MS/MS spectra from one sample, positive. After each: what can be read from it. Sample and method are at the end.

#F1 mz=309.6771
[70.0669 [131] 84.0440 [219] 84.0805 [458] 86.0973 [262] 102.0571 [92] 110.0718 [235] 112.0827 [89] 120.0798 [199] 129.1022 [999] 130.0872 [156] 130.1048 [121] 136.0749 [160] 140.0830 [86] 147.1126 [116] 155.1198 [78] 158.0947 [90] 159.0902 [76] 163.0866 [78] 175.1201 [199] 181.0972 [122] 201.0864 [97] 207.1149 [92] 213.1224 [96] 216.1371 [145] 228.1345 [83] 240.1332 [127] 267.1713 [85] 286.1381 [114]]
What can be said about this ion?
Fragments with one fitting formula: 86.0973 C5H12N+, 84.0805 C5H10N+. Commonly read as 86.0973 (leucine or isoleucine immonium), 84.0805 (lysine or pipecolate immonium), though other structures fit. It comes off at 3.2 min.

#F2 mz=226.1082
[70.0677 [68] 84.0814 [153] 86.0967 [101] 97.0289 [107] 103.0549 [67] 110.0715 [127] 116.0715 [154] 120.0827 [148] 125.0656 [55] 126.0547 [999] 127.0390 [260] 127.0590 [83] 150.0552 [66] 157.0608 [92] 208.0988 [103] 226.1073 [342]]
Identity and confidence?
Tentative composition C11H16NO4+. It comes off at 3.3 min.
Assigned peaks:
  84.0814: C5H10N+ loss of C6H6O4
  86.0967: C5H12N+ loss of C6H4O4
  97.0289: C5H5O2+ loss of C6H11NO2
  103.0549: C8H7+ loss of C3H9NO4
  116.0715: C5H10NO2+ loss of C6H6O2
  126.0547: C6H8NO2+ loss of C5H8O2
  127.0390: C6H7O3+ loss of C5H9NO
  150.0552: C8H8NO2+ loss of C3H8O2
  208.0988: C11H14NO3+ loss of H2O
  226.1073: C11H16NO4+ precursor

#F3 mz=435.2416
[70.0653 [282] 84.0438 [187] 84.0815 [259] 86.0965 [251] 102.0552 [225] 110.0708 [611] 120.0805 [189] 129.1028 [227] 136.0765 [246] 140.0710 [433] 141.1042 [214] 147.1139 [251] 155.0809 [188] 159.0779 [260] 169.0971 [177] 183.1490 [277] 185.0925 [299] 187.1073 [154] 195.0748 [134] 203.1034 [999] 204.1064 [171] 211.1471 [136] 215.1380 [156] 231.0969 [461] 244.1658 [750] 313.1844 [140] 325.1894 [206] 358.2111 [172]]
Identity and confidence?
Fragments with one fitting formula: 102.0552 C4H8NO2+, 86.0965 C5H12N+, 84.0815 C5H10N+, 70.0653 C4H8N+. Commonly read as 86.0965 (leucine or isoleucine immonium), 84.0815 (lysine or pipecolate immonium), 70.0653 (proline immonium), though other structures fit. It comes off at 3.5 min.

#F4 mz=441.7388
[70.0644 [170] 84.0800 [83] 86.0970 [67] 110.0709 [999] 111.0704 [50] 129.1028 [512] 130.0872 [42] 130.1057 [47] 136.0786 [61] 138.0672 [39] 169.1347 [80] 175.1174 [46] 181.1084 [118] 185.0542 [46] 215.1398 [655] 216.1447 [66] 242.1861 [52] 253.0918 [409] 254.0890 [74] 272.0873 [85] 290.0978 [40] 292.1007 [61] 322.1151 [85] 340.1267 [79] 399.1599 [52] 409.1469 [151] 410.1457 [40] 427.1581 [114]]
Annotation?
Fragments with one fitting formula: 86.0970 C5H12N+, 84.0800 C5H10N+, 70.0644 C4H8N+. Commonly read as 70.0644 (proline immonium), though other structures fit. It comes off at 3.4 min.

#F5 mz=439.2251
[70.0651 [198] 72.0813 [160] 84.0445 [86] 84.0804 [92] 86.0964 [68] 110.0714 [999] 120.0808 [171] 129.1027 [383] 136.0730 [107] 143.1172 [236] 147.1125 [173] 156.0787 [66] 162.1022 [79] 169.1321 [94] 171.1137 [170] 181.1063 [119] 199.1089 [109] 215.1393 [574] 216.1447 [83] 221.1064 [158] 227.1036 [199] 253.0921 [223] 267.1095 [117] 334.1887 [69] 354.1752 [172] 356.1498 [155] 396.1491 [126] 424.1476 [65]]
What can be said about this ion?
Fragments with one fitting formula: 86.0964 C5H12N+, 84.0804 C5H10N+, 72.0813 C4H10N+, 70.0651 C4H8N+. Commonly read as 70.0651 (proline immonium), though other structures fit. Tentative formulas, best first: C25H31N2O5+ (88% of fragment height). It comes off at 3.5 min.

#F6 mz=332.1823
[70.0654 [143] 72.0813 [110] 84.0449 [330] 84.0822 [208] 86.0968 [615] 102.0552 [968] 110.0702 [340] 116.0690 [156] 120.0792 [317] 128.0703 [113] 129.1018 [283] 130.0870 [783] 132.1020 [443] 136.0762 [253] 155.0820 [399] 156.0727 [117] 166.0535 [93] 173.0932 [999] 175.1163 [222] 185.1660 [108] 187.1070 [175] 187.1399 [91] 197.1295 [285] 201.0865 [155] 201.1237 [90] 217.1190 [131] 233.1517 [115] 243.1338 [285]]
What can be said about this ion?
C14H26N3O6+; most likely C14H25N3O6 as [M+H]+. No structure assigned. It comes off at 3.4 min.
Assigned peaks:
  70.0654: C4H8N+
  72.0813: C4H10N+
  84.0449: C4H6NO+
  84.0822: C5H10N+
  86.0968: C5H12N+
  102.0552: C4H8NO2+
  110.0702: C5H8N3+
  128.0703: C6H10NO2+
  129.1018: C6H13N2O+
  130.0870: C6H12NO2+
  132.1020: C6H14NO2+
  136.0762: C8H10NO+ loss of C6H16N2O5
  155.0820: C7H11N2O2+ loss of C7H15NO4
  173.0932: C7H13N2O3+ loss of C7H13NO3
  185.1660: C10H21N2O+ loss of C4H5NO5
  187.1070: C8H15N2O3+ loss of C6H11NO3
  197.1295: C10H17N2O2+ loss of C4H9NO4
  201.0865: C8H13N2O4+ loss of C6H13NO2
  201.1237: C9H17N2O3+ loss of C5H9NO3
  217.1190: C9H17N2O4+ loss of C5H9NO2
  233.1517: C10H21N2O4+ loss of C4H5NO2
  243.1338: C11H19N2O4+ loss of C3H7NO2

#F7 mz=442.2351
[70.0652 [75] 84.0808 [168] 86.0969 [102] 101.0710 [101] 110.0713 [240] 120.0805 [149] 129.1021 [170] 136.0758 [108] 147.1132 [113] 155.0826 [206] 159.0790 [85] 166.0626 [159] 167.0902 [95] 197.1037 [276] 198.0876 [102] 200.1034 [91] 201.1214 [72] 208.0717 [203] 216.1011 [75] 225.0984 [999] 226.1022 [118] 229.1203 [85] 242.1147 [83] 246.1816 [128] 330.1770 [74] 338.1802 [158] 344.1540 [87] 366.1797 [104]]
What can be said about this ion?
Fragments with one fitting formula: 101.0710 C4H9N2O+, 86.0969 C5H12N+, 84.0808 C5H10N+, 70.0652 C4H8N+. Commonly read as 84.0808 (lysine or pipecolate immonium), though other structures fit. It comes off at 3.6 min.

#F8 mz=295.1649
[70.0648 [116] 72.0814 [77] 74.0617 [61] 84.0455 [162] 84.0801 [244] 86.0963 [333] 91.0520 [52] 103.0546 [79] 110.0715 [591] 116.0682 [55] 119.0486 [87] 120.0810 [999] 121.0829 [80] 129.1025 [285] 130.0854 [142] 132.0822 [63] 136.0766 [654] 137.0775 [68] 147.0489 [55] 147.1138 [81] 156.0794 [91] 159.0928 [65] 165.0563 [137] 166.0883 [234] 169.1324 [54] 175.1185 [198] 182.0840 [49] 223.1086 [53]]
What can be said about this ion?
[M+H]+ of C15H22N2O4; probably H-Leu-Tyr-OH, CC(C)CC(N)C(=O)NC(Cc1ccc(O)cc1)C(=O)O or a near isomer. Class: Carboxylic acids and derivatives. It comes off at 3.4 min.
Possible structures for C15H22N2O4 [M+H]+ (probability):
  H-Leu-Tyr-OH, CC(C)CC(N)C(=O)NC(Cc1ccc(O)cc1)C(=O)O 12%
  2-(6-aminohexanoylamino)-3-(4-hydroxyphenyl)propanoic acid, NCCCCCC(=O)NC(Cc1ccc(O)cc1)C(=O)O 5%
  other 83%
Assigned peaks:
  70.0648: C4H8N+
  72.0814: C4H10N+
  74.0617: C3H8NO+
  84.0455: C4H6NO+
  84.0801: C5H10N+
  86.0963: C5H12N+
  103.0546: C8H7+ loss of C7H16N2O4
  119.0486: C8H7O+ loss of C7H16N2O3
  120.0810: C8H10N+ loss of C7H13NO4
  129.1025: C6H13N2O+ loss of C9H10O3
  130.0854: C6H12NO2+ loss of C9H11NO2
  132.0822: C9H10N+ loss of C6H13NO4
  136.0766: C8H10NO+ loss of C7H13NO3
  147.1138: C6H15N2O2+ loss of C9H8O2
  159.0928: C10H11N2+ loss of C5H12O4
  165.0563: C9H9O3+ loss of C6H14N2O
  169.1324: C9H17N2O+ loss of C6H6O3
  223.1086: C11H15N2O3+ loss of C4H8O

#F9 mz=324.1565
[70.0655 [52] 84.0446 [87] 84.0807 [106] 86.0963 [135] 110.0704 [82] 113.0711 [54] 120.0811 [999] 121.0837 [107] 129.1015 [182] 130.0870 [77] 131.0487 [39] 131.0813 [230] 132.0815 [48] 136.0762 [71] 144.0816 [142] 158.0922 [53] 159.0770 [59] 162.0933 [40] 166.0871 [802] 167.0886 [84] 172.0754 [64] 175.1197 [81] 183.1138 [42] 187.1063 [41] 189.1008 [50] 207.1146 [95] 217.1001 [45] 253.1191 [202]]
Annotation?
[M+H]+ of C15H21N3O5; probably Ala-Ser-Phe, CC(N)C(=O)NC(CO)C(=O)NC(Cc1ccccc1)C(=O)O or a near isomer. It comes off at 3.4 min.
Possible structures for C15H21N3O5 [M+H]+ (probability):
  Ala-Ser-Phe, CC(N)C(=O)NC(CO)C(=O)NC(Cc1ccccc1)C(=O)O 74%
  other 26%
Assigned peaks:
  70.0655: C4H8N+
  84.0446: C4H6NO+
  84.0807: C5H10N+
  86.0963: C5H12N+
  110.0704: C5H8N3+
  113.0711: C5H9N2O+
  120.0811: C8H10N+
  129.1015: C6H13N2O+ loss of C9H9NO4
  130.0870: C6H12NO2+ loss of C9H10N2O3
  131.0813: C5H11N2O2+ loss of C10H11NO3
  132.0815: C9H10N+ loss of C6H12N2O5
  136.0762: C8H10NO+ loss of C7H12N2O4
  144.0816: C10H10N+ loss of C5H12N2O5
  158.0922: C6H12N3O2+ loss of C9H10O3
  159.0770: C6H11N2O3+ loss of C9H11NO2
  166.0871: C9H12NO2+ loss of C6H10N2O3
  172.0754: C11H10NO+ loss of C4H12N2O4
  183.1138: C9H15N2O2+ loss of C6H7NO3
  187.1063: C8H15N2O3+ loss of C7H7NO2
  189.1008: C11H13N2O+ loss of C4H9NO4
  207.1146: C11H15N2O2+ loss of C4H7NO3
  253.1191: C12H17N2O4+ loss of C3H5NO

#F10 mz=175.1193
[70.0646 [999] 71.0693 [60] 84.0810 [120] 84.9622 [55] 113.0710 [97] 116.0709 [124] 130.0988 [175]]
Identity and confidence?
Likely Arginine, NC(N)=NCCCC(N)C(=O)O (C6H14N4O2, [M+H]+). Class: Carboxylic acids and derivatives. It comes off at 0.3 min.
Possible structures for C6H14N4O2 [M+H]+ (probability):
  Arginine, NC(N)=NCCCC(N)C(=O)O 83%
  other 17%
Assigned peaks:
  70.0646: C4H8N+ loss of C2H7N3O2
  84.0810: C5H10N+ loss of CH5N3O2
  113.0710: C5H9N2O+ loss of CH6N2O
  116.0709: C5H10NO2+ loss of CH5N3
  130.0988: C5H12N3O+ loss of CH3NO

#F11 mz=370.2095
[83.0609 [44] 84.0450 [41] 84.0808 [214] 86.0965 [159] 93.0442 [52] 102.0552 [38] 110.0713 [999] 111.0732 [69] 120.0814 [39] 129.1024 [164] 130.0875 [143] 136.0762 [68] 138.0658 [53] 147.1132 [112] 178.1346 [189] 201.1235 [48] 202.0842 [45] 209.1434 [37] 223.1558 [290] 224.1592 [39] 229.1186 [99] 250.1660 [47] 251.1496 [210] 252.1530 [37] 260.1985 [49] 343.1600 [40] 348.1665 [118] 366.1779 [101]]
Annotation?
[M+H]+ of C16H27N5O5; a weak lead is CC(C)CC(NC(=O)C(NC(=O)C(N)Cc1cnc[nH]1)C(C)O)C(=O)O or something close to it. It comes off at 3.3 min.
Assigned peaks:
  83.0609: C4H7N2+
  84.0450: C4H6NO+
  84.0808: C5H10N+
  86.0965: C5H12N+
  93.0442: C5H5N2+
  110.0713: C5H8N3+
  129.1024: C6H13N2O+
  130.0875: C6H12NO2+
  136.0762: C8H10NO+
  138.0658: C6H8N3O+
  147.1132: C6H15N2O2+
  178.1346: C10H16N3+ loss of C6H12N2O5
  201.1235: C9H17N2O3+ loss of C7H11N3O2
  229.1186: C10H17N2O4+ loss of C6H11N3O
  251.1496: C12H19N4O2+ loss of C4H9NO3
  260.1985: C12H26N3O3+ loss of C4H2N2O2

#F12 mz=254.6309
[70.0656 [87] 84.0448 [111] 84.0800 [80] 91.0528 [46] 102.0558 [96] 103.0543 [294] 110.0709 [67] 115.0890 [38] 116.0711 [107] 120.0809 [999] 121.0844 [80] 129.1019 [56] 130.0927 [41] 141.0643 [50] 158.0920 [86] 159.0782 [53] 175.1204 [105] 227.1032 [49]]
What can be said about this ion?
Unknown. It comes off at 3.2 min.

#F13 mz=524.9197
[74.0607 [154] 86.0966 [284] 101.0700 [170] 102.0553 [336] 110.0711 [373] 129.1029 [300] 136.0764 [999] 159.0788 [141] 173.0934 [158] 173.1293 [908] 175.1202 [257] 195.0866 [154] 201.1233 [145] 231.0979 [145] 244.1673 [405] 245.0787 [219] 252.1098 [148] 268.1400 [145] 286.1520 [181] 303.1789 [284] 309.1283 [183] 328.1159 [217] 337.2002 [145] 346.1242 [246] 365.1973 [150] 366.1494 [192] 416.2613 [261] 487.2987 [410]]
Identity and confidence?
Fragments with one fitting formula: 102.0553 C4H8NO2+, 101.0700 C4H9N2O+, 86.0966 C5H12N+, 74.0607 C3H8NO+. Commonly read as 86.0966 (leucine or isoleucine immonium), though other structures fit. It comes off at 3.6 min.

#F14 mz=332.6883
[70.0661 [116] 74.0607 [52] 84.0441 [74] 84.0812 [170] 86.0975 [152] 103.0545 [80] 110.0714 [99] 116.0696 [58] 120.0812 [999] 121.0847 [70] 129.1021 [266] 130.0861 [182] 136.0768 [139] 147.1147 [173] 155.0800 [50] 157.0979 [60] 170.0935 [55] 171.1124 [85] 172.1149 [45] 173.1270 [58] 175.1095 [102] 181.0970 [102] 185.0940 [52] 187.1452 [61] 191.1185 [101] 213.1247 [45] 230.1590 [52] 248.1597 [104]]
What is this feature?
Fragments with one fitting formula: 120.0812 C8H10N+, 116.0696 C5H10NO2+, 103.0545 C8H7+, 86.0975 C5H12N+, 84.0812 C5H10N+, 74.0607 C3H8NO+, 70.0661 C4H8N+. Commonly read as 120.0812 (phenylalanine immonium), 86.0975 (leucine or isoleucine immonium), 84.0812 (lysine or pipecolate immonium), though other structures fit. It comes off at 3.5 min.

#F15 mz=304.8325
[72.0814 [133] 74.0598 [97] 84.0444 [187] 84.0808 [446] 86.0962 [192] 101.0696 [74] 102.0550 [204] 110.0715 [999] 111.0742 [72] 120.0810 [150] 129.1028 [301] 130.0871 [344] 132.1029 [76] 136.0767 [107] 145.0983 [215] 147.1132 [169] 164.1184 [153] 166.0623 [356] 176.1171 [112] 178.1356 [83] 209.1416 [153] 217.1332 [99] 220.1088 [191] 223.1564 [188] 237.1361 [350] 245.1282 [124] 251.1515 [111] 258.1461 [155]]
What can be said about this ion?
Fragments with one fitting formula: 102.0550 C4H8NO2+, 101.0696 C4H9N2O+, 86.0962 C5H12N+, 84.0808 C5H10N+, 74.0598 C3H8NO+, 72.0814 C4H10N+. Commonly read as 86.0962 (leucine or isoleucine immonium), 84.0808 (lysine or pipecolate immonium), though other structures fit. It comes off at 3.3 min.

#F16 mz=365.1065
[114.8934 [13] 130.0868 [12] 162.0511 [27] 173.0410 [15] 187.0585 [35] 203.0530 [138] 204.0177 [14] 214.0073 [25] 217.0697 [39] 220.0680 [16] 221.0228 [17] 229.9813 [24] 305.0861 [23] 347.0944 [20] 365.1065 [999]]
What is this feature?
Tentative composition C12H22NaO11+. It comes off at 0.3 min.
Possible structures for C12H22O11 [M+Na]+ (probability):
  Palatinose, O=C(CO)C(O)C(O)C(O)COC1OC(CO)C(O)C(O)C1O 8%
  O=CC(O)C(O)C(O)C(O)C(O)C1(CO)OC(CO)C(O)C1O 3%
  other 89%
Assigned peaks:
  173.0410: C5H10NaO5+ loss of C7H12O6
  187.0585: C6H12NaO5+ loss of C6H10O6
  203.0530: C6H12NaO6+ loss of C6H10O5
  347.0944: C12H20NaO10+ loss of H2O
  365.1065: C12H22NaO11+ precursor

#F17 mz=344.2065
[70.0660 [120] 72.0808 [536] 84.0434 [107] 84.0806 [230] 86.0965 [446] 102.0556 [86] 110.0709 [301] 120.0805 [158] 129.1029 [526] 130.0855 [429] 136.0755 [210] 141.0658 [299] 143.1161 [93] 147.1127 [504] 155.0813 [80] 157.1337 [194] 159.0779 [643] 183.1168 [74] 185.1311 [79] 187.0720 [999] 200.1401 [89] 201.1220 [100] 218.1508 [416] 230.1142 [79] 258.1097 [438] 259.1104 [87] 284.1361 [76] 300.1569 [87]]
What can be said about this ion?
Fragments with one fitting formula: 102.0556 C4H8NO2+, 86.0965 C5H12N+, 84.0806 C5H10N+, 72.0808 C4H10N+, 70.0660 C4H8N+. Commonly read as 86.0965 (leucine or isoleucine immonium), 84.0806 (lysine or pipecolate immonium), though other structures fit. It comes off at 3.4 min.

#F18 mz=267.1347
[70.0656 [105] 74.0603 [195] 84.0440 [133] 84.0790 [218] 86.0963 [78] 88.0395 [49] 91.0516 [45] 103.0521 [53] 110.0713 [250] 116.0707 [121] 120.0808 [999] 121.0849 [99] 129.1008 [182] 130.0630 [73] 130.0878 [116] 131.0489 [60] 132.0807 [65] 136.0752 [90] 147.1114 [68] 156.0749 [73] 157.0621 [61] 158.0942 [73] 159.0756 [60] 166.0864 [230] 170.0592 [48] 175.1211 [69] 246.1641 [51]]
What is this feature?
[M+H]+ of C13H18N2O4; a weak lead is H-Thr-Phe-OH, CC(O)C(N)C(=O)NC(Cc1ccccc1)C(=O)O or something close to it. It comes off at 3.2 min.
Possible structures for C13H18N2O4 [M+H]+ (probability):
  H-Thr-Phe-OH, CC(O)C(N)C(=O)NC(Cc1ccccc1)C(=O)O 21%
  other 79%
Assigned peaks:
  70.0656: C4H8N+ loss of C9H11NO4
  74.0603: C3H8NO+ loss of C10H11NO3
  84.0440: C4H6NO+ loss of C9H13NO3
  86.0963: C5H12N+ loss of C8H7NO4
  88.0395: C3H6NO2+ loss of C10H13NO2
  91.0516: C2H7N2O2+ loss of C11H12O2
  116.0707: C5H10NO2+ loss of C8H9NO2
  120.0808: C8H10N+ loss of C5H9NO4
  130.0878: C6H12NO2+ loss of C7H7NO2
  131.0489: C9H7O+ loss of C4H12N2O3
  132.0807: C9H10N+ loss of C4H9NO4
  136.0752: C8H10NO+ loss of C5H9NO3
  157.0621: C6H9N2O3+ loss of C7H10O
  159.0756: C6H11N2O3+ loss of C7H8O
  166.0864: C9H12NO2+ loss of C4H7NO2
  170.0592: C11H8NO+ loss of C2H11NO3

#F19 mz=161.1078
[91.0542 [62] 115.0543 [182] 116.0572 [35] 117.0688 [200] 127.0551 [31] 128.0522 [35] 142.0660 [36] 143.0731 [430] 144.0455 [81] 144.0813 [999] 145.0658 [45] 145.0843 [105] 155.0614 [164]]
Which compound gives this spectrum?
Likely Tryptamine, NCCc1c[nH]c2ccccc12 (C10H12N2, [M+H]+). Class: Indoles and derivatives. It comes off at 3.3 min.
Possible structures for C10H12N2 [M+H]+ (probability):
  Tryptamine, NCCc1c[nH]c2ccccc12 83%
  other 17%
Assigned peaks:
  91.0542: C7H7+ loss of C3H6N2
  115.0543: C9H7+ loss of CH6N2
  117.0688: C9H9+ loss of CH4N2
  144.0813: C10H10N+ loss of NH3

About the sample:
Sample origin: Rattus norvegicus
Instrument: impact
Sample: method: C18 reversed-phase UHPLC, positive mode, Bruker maXis Impact; material: cecal content
Repository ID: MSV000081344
